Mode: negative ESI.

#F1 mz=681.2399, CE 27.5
136.0166 (I=53) C7H4O3-•; 151.0401 (I=90) C8H7O3-; 152.0435 (I=4); 161.0454 (I=4)
298.0118 (I=5); 313.0354 (I=8) C16H9O7-; 315.0506 (I=4); 342.1104 (I=4)
357.1342 (I=100); 358.1376 (I=11)
Assignment: C32H41O16-; most likely C32H42O16 as [M-H]-. No structure assigned. Likely class: Lignan glycosides. (p = 0.99).
Chance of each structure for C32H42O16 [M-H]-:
Pinoresinol diglucoside, COc1cc(C2OCC3C(c4ccc(OC5OC(CO)C(O)C(O)C5O)c(OC)c4)OCC23)ccc1OC1OC(CO)C(O)C(O)C1O (20%)
COc1cc(C2OCC3C(c4ccc(OC5OC(CO)C(O)C(O)C5OC5OC(CO)C(O)C(O)C5O)c(OC)c4)OCC23)ccc1O (11%)
not listed (69%)

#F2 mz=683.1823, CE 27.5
71.0138 (I=13) C3H3O2-; 75.0087 (I=21) C2H3O3-; 99.0088 (I=9) C4H3O3-; 119.0503 (I=16) C8H7O-
129.0195 (I=20) C5H5O4-; 163.0401 (I=23) C9H7O3-; 177.0408 (I=10) C6H9O6-; 195.0509 (I=58) C6H11O7-
329.1393 (I=19); 341.0874 (I=100)
Assignment: The ion is C30H35O18-. (p = 1.00).

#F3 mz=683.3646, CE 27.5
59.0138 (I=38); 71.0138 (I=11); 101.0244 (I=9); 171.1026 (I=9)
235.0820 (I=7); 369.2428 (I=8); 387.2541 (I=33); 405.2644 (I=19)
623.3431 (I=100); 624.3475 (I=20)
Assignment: Small ions: 101.0244 C4H5O3-, 71.0138 C3H3O2-, 59.0138 C2H3O2-.

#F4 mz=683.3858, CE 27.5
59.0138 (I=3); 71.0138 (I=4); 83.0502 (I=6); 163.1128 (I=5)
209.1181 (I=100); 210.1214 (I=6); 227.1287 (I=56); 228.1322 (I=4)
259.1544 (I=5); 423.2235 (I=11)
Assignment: Small ions: 83.0502 C5H7O-.

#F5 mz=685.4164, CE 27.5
59.0137 (I=6) C2H3O2-; 71.0139 (I=5) C3H3O2-; 97.0660 (I=14) C6H9O-; 123.0818 (I=8) C8H11O-
125.0972 (I=93) C8H13O-; 126.1004 (I=5); 187.0974 (I=61) C9H15O4-; 279.2322 (I=20)
423.1865 (I=11); 685.4161 (I=100) precursor
Assignment: Ion formula probably C36H61O12-. (p = 0.51).

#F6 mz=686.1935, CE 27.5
59.0138 (I=27) C2H3O2-; 103.0037 (I=100) C3H3O4-; 119.0502 (I=26) C8H7O-; 145.0295 (I=21) C9H5O2-
161.0607 (I=16) C10H9O2-; 163.0400 (I=25) C9H7O3-; 187.0401 (I=17) C11H7O3-; 193.0357 (I=12) C6H9O7-
235.0612 (I=48) C12H11O5-; 339.0719 (I=56)
Assignment: Ion formula probably C29H36NO18-. (p = 0.57).

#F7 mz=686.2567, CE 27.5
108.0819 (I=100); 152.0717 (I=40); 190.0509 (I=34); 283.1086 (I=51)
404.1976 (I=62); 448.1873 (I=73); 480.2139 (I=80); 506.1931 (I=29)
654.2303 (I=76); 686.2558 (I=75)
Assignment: Small ions: 152.0717 C8H10NO2-, 108.0819 C7H10N-.

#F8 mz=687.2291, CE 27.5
137.0972 (I=22) C9H13O-; 227.0349 (I=28) C13H7O4-; 239.1288 (I=39) C13H19O4-; 255.0298 (I=39)
256.0356 (I=6); 284.0326 (I=49) C15H8O6-•; 285.0396 (I=18); 300.0280 (I=4)
447.0929 (I=100); 448.0958 (I=11)
Assignment: Ion formula probably C34H39O15-. (p = 0.79).

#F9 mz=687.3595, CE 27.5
125.0608 (I=11) C7H9O2-; 138.0688 (I=12) C8H10O2-•; 139.0764 (I=28) C8H11O2-; 151.0764 (I=65) C9H11O2-
152.0844 (I=26) C9H12O2-•; 201.1286 (I=18) C14H17O-; 204.1155 (I=34) C13H16O2-•; 219.1389 (I=57) C14H19O2-
263.1287 (I=100); 423.2233 (I=15)
Assignment: Ion formula probably C34H55O14-. (p = 0.65).

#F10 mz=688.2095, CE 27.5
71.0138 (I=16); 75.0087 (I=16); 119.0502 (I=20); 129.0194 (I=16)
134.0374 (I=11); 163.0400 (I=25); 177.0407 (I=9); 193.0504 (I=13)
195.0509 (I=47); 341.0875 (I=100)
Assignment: Small ions: 119.0502 C8H7O-, 75.0087 C2H3O3-, 71.0138 C3H3O2-.

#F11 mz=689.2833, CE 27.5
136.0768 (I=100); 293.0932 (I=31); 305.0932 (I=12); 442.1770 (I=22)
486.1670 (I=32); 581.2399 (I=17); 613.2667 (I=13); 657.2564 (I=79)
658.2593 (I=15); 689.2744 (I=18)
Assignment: Small ions: 136.0768 C8H10NO-.

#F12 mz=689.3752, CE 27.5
59.0138 (I=45) C2H3O2-; 61.9883 (I=33); 71.0138 (I=36) C3H3O2-; 89.0245 (I=22) C3H5O3-
101.0243 (I=20) C4H5O3-; 115.9209 (I=19); 116.9286 (I=53); 349.1404 (I=36)
629.3542 (I=100) C32H53O12- (C2H4O2 lost); 630.3580 (I=19)
Assignment: Ion formula probably C34H57O14-. (p = 0.88).

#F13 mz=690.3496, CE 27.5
59.0138 (I=17) C2H3O2-; 117.0347 (I=16) C8H5O-; 119.0503 (I=41) C8H7O-; 145.0295 (I=26) C9H5O2-
163.0401 (I=21) C9H7O3-; 183.1026 (I=15) C10H15O3-; 225.1132 (I=15) C12H17O4-; 302.1760 (I=100)
387.1656 (I=17); 690.3491 (I=67) precursor
Assignment: Ion formula probably C36H52NO12-. (p = 0.63).

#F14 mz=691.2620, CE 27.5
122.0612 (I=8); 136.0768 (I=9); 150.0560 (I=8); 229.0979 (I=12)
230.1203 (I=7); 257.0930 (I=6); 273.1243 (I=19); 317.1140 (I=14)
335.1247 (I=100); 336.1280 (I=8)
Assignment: Ion formula probably C35H39N4O11-.

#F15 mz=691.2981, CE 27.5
94.0298 (I=17) C5H4NO-; 136.0768 (I=75) C8H10NO-; 293.0932 (I=16) C17H13N2O3-; 319.1297 (I=19)
488.1822 (I=12) C24H28N2O9-•; 534.2243 (I=18) C26H34N2O10-•; 583.2559 (I=17) C32H39O10-; 659.2716 (I=100)
660.2750 (I=23); 691.2977 (I=22) precursor
Assignment: C36H43N4O10-; most likely C36H44N4O10 as [M-H]-. No structure assigned. (p = 0.91).

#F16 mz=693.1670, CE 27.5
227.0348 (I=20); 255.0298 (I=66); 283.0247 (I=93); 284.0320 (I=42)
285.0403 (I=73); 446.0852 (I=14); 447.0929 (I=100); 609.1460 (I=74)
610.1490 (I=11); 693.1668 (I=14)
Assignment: C31H33O18-; most likely C31H34O18 as [M-H]-. No structure assigned.

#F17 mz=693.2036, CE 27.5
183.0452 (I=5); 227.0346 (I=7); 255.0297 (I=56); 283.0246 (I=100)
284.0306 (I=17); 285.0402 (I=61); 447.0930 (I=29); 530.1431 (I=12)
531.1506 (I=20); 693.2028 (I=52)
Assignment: C32H37O17-; most likely C32H38O17 as [M-H]-. No structure assigned.

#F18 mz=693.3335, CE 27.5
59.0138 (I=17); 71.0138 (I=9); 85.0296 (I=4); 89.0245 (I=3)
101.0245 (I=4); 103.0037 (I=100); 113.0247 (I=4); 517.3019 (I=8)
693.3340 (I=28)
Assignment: Small ions: 103.0037 C3H3O4-, 71.0138 C3H3O2-, 59.0138 C2H3O2-.

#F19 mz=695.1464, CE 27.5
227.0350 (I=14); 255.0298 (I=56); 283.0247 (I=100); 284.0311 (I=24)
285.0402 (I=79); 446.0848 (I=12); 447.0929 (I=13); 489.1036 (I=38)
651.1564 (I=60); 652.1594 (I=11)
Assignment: C30H31O19-; most likely C30H32O19 as [M-H]-. No structure assigned.

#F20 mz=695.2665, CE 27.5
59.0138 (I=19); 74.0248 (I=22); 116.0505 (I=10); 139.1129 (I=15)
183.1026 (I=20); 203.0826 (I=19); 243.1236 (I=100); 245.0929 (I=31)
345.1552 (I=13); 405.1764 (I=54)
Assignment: Small ions: 139.1129 C9H15O-, 116.0505 C8H6N-, 74.0248 C2H4NO2-, 59.0138 C2H3O2-.

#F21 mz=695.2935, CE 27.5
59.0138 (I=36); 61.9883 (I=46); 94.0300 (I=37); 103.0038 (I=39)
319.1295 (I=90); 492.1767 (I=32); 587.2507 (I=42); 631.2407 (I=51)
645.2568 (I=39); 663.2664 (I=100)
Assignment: Small ions: 103.0038 C3H3O4-, 94.0300 C5H4NO-, 59.0138 C2H3O2-.

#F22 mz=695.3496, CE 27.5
59.0138 (I=23) C2H3O2-; 61.9883 (I=12); 71.0138 (I=25) C3H3O2-; 75.0087 (I=22) C2H3O3-
85.0295 (I=10) C4H5O2-; 89.0244 (I=7) C3H5O3-; 101.0245 (I=9) C4H5O3-; 103.0037 (I=100) C3H3O4-
113.0245 (I=7) C5H5O3-; 695.3494 (I=94) precursor
Assignment: Ion formula probably C32H55O16-. (p = 0.81).

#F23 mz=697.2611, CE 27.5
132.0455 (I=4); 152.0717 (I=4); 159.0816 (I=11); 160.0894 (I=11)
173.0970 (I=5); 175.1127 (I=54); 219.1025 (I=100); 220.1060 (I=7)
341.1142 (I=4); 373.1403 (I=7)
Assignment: Small ions: 159.0816 C11H11O-.

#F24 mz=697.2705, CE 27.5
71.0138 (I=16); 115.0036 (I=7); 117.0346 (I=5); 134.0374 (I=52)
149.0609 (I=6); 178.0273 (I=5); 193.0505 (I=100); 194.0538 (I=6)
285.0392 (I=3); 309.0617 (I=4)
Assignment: Small ions: 115.0036 C4H3O4-, 71.0138 C3H3O2-.

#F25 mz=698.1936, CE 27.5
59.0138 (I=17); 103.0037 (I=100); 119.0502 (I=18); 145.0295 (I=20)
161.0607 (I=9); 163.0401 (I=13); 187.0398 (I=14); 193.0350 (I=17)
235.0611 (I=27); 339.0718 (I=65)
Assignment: Small ions: 119.0502 C8H7O-, 103.0037 C3H3O4-, 59.0138 C2H3O2-.

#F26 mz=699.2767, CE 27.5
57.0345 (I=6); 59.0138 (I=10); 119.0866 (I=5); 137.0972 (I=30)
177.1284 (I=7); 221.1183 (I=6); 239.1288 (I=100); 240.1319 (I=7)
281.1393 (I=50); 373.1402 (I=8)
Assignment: Small ions: 137.0972 C9H13O-, 119.0866 C9H11-, 59.0138 C2H3O2-, 57.0345 C3H5O-.

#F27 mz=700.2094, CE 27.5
59.0138 (I=19) C2H3O2-; 103.0037 (I=100) C3H3O4-; 119.0502 (I=20) C8H7O-; 145.0294 (I=20) C9H5O2-
161.0608 (I=11) C10H9O2-; 163.0400 (I=14) C9H7O3-; 187.0401 (I=13) C11H7O3-; 193.0352 (I=26) C6H9O7-
235.0609 (I=24); 339.0717 (I=61)
Assignment: Ion formula probably C30H38NO18-. (p = 0.65).

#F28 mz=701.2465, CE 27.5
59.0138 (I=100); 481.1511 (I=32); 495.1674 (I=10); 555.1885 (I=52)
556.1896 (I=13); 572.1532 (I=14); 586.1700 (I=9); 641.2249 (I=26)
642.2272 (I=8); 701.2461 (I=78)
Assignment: Candidate ion formulas, none certain: C33H38FN4O12- 0.81. The first would be C33H39FN4O12 as [M-H]-. Assuming C33H38FN4O12-: assigned ions: 586.1700 C27H28N3O12-, 572.1532 C26H26N3O12-, 481.1511 C26H25O9-, 59.0138 C2H3O2-.

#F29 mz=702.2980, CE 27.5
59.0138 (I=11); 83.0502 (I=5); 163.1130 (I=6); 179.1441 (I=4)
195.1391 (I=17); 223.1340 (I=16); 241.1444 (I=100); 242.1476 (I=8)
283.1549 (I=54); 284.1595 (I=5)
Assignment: Small ions: 163.1130 C11H15O-, 59.0138 C2H3O2-.

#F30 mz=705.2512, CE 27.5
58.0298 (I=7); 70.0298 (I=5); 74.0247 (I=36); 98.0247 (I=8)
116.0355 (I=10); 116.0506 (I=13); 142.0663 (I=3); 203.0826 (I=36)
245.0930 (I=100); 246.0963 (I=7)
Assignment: Small ions: 116.0506 C8H6N-, 116.0355 C4H6NO3-, 98.0247 C4H4NO2-, 74.0247 C2H4NO2-, 58.0298 C2H4NO-.

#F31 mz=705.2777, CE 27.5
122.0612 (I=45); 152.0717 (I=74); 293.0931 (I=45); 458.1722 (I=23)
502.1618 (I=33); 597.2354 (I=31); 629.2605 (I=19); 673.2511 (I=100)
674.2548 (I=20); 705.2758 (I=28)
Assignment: Small ions: 152.0717 C8H10NO2-, 122.0612 C7H8NO-.

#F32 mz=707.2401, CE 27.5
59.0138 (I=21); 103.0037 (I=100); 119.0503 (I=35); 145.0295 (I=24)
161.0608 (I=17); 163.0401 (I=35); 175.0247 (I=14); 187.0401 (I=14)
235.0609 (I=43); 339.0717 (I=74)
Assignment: Small ions: 119.0503 C8H7O-, 103.0037 C3H3O4-, 59.0138 C2H3O2-.

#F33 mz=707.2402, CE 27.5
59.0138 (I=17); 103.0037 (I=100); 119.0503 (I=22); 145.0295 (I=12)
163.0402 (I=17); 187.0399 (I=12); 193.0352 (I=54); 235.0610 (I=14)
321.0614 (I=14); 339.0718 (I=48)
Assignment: Small ions: 103.0037 C3H3O4-, 59.0138 C2H3O2-.

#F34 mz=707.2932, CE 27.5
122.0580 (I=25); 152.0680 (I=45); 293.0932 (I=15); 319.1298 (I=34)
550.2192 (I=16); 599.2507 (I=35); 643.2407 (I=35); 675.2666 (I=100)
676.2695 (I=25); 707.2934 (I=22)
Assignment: C36H43N4O11-; most likely C36H44N4O11 as [M-H]-. No structure assigned.

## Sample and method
Study organism: Sedum alfredii
MS platform: Q Exactive
Dataset: Reference metabolome of Sedum alfredii, several tissues, redundant spectra removed
